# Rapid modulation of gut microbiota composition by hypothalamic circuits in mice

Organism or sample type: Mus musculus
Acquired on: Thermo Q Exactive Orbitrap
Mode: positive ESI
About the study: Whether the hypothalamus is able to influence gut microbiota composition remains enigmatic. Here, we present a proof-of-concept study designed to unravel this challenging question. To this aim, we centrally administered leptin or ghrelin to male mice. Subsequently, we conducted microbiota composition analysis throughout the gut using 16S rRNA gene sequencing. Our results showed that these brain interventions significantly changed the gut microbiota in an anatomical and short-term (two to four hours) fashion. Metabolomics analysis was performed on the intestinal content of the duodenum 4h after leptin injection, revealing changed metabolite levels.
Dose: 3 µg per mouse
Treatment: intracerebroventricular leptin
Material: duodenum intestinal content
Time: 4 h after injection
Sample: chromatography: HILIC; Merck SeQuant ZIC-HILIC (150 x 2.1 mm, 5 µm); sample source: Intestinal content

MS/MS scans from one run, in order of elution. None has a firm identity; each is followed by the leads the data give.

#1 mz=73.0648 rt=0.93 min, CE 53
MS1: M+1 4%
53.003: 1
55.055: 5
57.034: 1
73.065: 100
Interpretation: Likely formula C4H8O ([M+H]+, ion C4H9O+). Estimated probability 0.93.
Structure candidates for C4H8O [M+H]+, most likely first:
  2-methylpropanal, CC(C)C=O 0.26
  Butanone, CCC(C)=O 0.14
  Butanal, CCCC=O 0.13
  Tetrahydrofuran, C1CCOC1 0.05
  not listed 0.42
Peak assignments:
  73.065 = precursor
  57.034 = C3H5O+
  55.055 = C4H7+

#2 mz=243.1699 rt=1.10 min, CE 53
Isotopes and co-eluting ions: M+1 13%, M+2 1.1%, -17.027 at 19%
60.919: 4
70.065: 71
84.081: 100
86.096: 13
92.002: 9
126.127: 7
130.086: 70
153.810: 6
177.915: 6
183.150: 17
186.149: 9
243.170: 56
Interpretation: Likely formula C12H22N2O3 ([M+H]+, ion C12H23N2O3+). Likely class: Carboxylic acids and derivatives. Estimated probability 0.83.
Peak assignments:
  243.170 = precursor
  186.149 = C10H20NO2+
  183.150 = C10H19N2O+
  130.086 = C6H12NO2+
  126.127 = C8H16N+
  86.096 = C5H12N+
  84.081 = C5H10N+
  70.065 = C4H8N+

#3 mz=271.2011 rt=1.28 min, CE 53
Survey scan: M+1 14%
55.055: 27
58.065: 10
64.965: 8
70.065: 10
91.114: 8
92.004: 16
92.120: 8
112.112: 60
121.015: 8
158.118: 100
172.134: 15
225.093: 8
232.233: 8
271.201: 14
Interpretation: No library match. Tentative formulas, best first: C14H27N2O3+ (score 0.59, explains 53%). The first would be C14H26N2O3 as [M+H]+. Under C14H27N2O3+: fragments: 172.134 C9H18NO2+, 158.118 C8H16NO2+, 112.112 C7H14N+, 70.065 C4H8N+, 58.065 C3H8N+, 55.055 C4H7+.
